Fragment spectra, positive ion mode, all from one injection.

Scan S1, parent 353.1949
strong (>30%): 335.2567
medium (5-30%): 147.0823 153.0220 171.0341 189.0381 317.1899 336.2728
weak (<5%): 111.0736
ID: The ion is C19H29O6+. This scan alone may not settle the call. Some main peaks are unassigned, so the spectrum may be mixed. tR 481 s.

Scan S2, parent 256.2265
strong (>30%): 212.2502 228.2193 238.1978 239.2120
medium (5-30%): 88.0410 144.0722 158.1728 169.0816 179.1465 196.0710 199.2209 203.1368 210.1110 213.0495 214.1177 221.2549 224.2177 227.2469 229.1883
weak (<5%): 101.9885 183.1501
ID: Best ion formula, uncertain: C15H30NO2+. Some main peaks are unassigned, so the spectrum may be mixed. tR 481 s.

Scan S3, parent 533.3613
strong (>30%): 221.0805 [C12H13O4+] 277.1428 [C16H21O4+] 341.1740 [C21H25O4+]
medium (5-30%): 121.1009 [C9H13+] 133.1010 [C10H13+] 203.0701 [C12H11O3+] 219.1016 [C13H15O3+] 223.0961 [C12H15O4+] 257.1169 [C16H17O3+] 259.0961 [C15H15O4+] 273.1119 [C16H17O4+] 275.1273 [C16H19O4+] 283.1323 [C18H19O3+] 285.1116 [C17H17O4+] 315.1589 [C19H23O4+] 323.1636 [C21H23O3+] 327.1582 [C20H23O4+] 329.1748 [C20H25O4+] 339.1945 [C22H27O3+] 391.2258 [C26H31O3+] 395.2218 [C25H31O4+] 397.2365 [C25H33O4+] 409.2365 [C26H33O4+] 465.3001 [C30H41O4+ loss of C5H8] 533.3640 [precursor]
weak (<5%): 189.1634 [C14H21+] 195.0650 [C10H11O4+] 259.1321 [C16H19O3+]
ID: Best ion formula, uncertain: C35H49O4+. This ion alone may not settle the call. (p = 0.72). tR 479 s.

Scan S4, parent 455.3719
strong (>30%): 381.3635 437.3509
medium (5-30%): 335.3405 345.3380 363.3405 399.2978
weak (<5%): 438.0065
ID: Best ion formula, uncertain: C27H51O5+. This scan alone may not settle the call. Some main peaks are unassigned, so the spectrum may be mixed. tR 490 s.

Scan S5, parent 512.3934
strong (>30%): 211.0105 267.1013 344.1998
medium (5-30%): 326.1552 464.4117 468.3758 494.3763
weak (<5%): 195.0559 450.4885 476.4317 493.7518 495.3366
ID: Best ion formula, uncertain: C29H54NO6+. This scan alone may not settle the call. tR 479 s.

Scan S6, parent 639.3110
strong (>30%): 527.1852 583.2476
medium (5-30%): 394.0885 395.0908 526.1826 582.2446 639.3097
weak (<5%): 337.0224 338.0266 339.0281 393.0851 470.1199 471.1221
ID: Formula candidates: C31H47N2O12+ 0.19. Precursor loses C4H8 to 583.2476. tR 486 s.

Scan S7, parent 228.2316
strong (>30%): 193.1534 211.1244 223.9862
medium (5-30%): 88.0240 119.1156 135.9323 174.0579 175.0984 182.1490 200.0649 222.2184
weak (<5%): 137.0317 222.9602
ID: Best ion formula, uncertain: C14H30NO+. This scan alone may not settle the call. Some main peaks are unassigned, so the spectrum may be mixed. tR 477 s.

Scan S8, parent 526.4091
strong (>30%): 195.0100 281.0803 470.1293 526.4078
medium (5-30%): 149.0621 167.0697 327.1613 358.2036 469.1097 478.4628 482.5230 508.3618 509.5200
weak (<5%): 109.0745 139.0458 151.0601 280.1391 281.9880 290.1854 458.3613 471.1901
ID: The ion is C30H56NO6+. This scan alone may not settle the call. tR 483 s.

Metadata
Source given for the study: soil microbial community
Mass spectrometer: LTQ Orbitrap Velos Pro
Material: arid grassland soil
Method: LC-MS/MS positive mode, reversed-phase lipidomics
Time: 10 min after wet-up
Treatment: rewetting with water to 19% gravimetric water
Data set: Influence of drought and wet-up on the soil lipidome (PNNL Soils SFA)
